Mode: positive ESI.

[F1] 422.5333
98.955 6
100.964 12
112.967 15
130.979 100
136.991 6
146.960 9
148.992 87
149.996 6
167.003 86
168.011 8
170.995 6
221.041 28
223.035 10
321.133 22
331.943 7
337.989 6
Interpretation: Reads as inorganic or metal-containing ion. Elutes at 310 s.

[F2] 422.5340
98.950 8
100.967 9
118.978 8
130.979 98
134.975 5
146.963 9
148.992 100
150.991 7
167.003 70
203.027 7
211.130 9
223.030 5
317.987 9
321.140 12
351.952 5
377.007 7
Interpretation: Reads as inorganic or metal-containing ion. Elutes at 312 s.

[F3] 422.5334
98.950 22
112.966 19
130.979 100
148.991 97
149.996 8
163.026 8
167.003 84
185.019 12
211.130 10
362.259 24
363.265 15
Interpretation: Reads as inorganic or metal-containing ion. Elutes at 314 s.

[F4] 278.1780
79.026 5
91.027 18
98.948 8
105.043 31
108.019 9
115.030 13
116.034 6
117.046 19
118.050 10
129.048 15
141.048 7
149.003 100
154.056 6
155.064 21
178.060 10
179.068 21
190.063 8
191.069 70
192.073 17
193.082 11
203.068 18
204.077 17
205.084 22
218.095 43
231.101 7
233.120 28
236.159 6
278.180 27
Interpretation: Mass differences fit C2H7N to 233.120. Elutes at 315 s.

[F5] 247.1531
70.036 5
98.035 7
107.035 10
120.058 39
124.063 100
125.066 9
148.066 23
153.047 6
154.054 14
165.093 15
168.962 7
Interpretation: Unknown. Elutes at 342 s.

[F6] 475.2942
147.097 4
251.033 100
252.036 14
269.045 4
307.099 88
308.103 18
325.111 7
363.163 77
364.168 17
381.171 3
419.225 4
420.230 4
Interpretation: Ion formula probably C26H35N8O+. This ion alone may not settle the call. Much of the strong signal is not assigned to this ion. Elutes at 342 s.

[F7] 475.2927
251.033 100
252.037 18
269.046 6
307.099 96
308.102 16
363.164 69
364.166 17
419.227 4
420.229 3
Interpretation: Ion formula probably C26H35N8O+. This ion alone may not settle the call. Much of the strong signal is not assigned to this ion. Elutes at 342 s.

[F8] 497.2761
309.112 4
385.150 4 C18H18N8NaO+
441.212 34 C22H26N8NaO+ loss of C4H8
442.210 7
459.221 4
497.275 100 C26H34N8NaO+ (precursor)
Interpretation: Ion formula probably C26H34N8NaO+. A better scan would help confirm this. Elutes at 343 s.

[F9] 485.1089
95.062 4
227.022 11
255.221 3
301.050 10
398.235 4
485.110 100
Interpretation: Reads as siloxane background ion. A better scan would help confirm this. Elutes at 347 s.

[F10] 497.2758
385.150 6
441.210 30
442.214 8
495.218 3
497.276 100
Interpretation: Ion formula probably C27H37N4O5+. A better scan would help confirm this. Elutes at 348 s.

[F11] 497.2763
123.019 3 C5H3N2O2+
385.146 3
441.213 33 C23H29N4O5+ loss of C4H8
442.213 6
459.221 5
497.276 100 C27H37N4O5+ (precursor)
Interpretation: Ion formula probably C27H37N4O5+. A better scan would help confirm this. Elutes at 349 s.

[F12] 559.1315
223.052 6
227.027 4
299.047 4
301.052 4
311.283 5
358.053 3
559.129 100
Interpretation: Ion formula probably C26H25ClN6NaO3S+. A better scan would help confirm this. Elutes at 369 s.
Chance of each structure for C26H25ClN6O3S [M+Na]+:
N#CCCN(C1CCCC1)S(=O)(=O)c1ccc(Nc2ncc3c(n2)-c2ccc(Cl)cc2NC(=O)C3)cc1 0.08
[C-]#[N+]CCN(C1CCCC1)S(=O)(=O)c1ccc(Nc2ncc3c(n2)-c2ccc(Cl)cc2NC(=O)C3)cc1 0.03
not listed 0.89

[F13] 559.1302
73.019 3
123.021 2
128.932 2
223.048 4 C11H8N2NaO2+
224.047 2
225.035 2
226.031 3
227.027 2
228.026 2 C5H8ClN5NaO2+
280.255 2
284.996 2
287.001 2
299.058 1
301.049 3
311.283 2
356.061 2
357.058 6
373.092 2 C15H17ClN5NaO3+•
557.332 2
559.129 100 C26H25ClN6NaO3S+ (precursor)
Interpretation: Ion formula probably C26H25ClN6NaO3S+. A better scan would help confirm this. Elutes at 370 s.
Chance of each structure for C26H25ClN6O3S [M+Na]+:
N#CCCN(C1CCCC1)S(=O)(=O)c1ccc(Nc2ncc3c(n2)-c2ccc(Cl)cc2NC(=O)C3)cc1 0.08
[C-]#[N+]CCN(C1CCCC1)S(=O)(=O)c1ccc(Nc2ncc3c(n2)-c2ccc(Cl)cc2NC(=O)C3)cc1 0.03
not listed 0.89

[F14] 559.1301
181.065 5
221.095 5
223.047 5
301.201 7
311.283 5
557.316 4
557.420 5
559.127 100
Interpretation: Ion formula probably C26H25ClN6NaO3S+. A better scan would help confirm this. Elutes at 374 s.

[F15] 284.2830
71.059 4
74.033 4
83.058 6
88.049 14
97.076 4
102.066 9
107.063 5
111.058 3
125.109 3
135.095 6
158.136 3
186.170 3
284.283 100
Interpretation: Unassigned. Elutes at 378 s.

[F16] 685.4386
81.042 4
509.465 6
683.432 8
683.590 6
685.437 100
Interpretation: Ion formula probably C42H63NaO4P+. A better scan would help confirm this. Elutes at 387 s.

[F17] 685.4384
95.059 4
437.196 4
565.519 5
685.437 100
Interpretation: Ion formula probably C42H63NaO4P+. A better scan would help confirm this. Elutes at 390 s.

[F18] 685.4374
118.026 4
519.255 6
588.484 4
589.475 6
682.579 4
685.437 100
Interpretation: Ion formula probably C42H63NaO4P+. A better scan would help confirm this. Elutes at 392 s.

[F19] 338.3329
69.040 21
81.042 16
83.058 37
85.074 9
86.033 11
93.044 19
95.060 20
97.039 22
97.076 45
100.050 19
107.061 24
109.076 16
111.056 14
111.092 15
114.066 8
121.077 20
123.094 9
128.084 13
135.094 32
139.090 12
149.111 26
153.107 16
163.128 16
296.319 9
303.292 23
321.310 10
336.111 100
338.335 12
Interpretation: No annotation. Elutes at 409 s.

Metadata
Acquired on: impact HD
Study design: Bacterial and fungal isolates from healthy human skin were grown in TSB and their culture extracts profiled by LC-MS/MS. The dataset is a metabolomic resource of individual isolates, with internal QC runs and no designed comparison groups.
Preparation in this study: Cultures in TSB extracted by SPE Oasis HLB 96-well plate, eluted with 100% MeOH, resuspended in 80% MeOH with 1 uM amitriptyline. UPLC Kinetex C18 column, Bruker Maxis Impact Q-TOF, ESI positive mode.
Run type: pooled QC
Dataset: Human Skin Microbiome Isolates
Tags: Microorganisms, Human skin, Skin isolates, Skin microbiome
